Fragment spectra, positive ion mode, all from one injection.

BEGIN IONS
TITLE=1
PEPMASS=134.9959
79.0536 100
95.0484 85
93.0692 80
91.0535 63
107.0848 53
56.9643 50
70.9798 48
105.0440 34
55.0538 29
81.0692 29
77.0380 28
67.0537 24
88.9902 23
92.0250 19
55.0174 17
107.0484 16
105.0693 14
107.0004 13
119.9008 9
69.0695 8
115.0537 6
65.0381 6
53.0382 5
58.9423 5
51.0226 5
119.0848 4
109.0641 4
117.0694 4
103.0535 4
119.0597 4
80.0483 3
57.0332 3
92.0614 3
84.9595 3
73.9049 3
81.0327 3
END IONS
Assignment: Reads as calcium adduct ion (CaC2H7O4+). A better scan would help confirm this. RT 855 s.

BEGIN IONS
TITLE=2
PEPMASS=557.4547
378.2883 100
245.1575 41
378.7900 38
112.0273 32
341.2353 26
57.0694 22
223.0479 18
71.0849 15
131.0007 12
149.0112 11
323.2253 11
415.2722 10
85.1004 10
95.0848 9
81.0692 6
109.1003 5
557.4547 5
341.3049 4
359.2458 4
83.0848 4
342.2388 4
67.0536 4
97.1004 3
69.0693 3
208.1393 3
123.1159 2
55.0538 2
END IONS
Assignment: Best ion formula, uncertain: C34H62NaO4+. A better scan would help confirm this. Some main peaks are unassigned, so the spectrum may be mixed. RT 855 s.

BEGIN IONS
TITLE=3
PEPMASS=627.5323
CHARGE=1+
95.0847 100 C7H11+
81.0692 86 C6H9+
57.0694 82 C4H9+
341.3036 76 C21H41O3+
67.0536 72 C5H7+
71.0849 56 C5H11+
109.1003 51 C8H13+
91.0534 48 C7H7+
93.0691 47 C7H9+
69.0693 47 C5H9+
341.2349 46
627.5317 42 precursor
79.0535 41 C6H7+
83.0848 40 C6H11+
119.0846 34 C9H11+
85.1004 33 C6H13+
55.0538 33 C4H7+
105.0690 31 C8H9+
97.1003 31 C7H13+
121.1002 30 C9H13+
107.0846 30 C8H11+
133.1002 25 C10H13+
123.1158 22 C9H15+
319.1934 19
135.1159 19 C10H15+
203.1782 17 C15H23+
337.2036 17
131.0846 15 C10H11+
323.2250 13
147.1158 13 C11H15+
184.0722 12 C9H12O4+•
111.1158 11 C8H15+
117.0689 11 C9H9+
339.2200 11
359.2460 11
145.1002 10 C11H13+
END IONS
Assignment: Best ion formula, uncertain: C41H71O4+. RT 855 s.

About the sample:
Organism or sample type: Homo sapiens
Acquired on: Orbitrap Fusion Lumos
Study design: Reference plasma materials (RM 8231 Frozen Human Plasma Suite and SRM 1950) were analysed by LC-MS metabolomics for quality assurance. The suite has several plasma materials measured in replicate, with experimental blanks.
Sample metadata: material: plasma (NIST SRM 1950); method: C18 HSS T3, positive mode; extract: cold ethanol protein precipitation
Project: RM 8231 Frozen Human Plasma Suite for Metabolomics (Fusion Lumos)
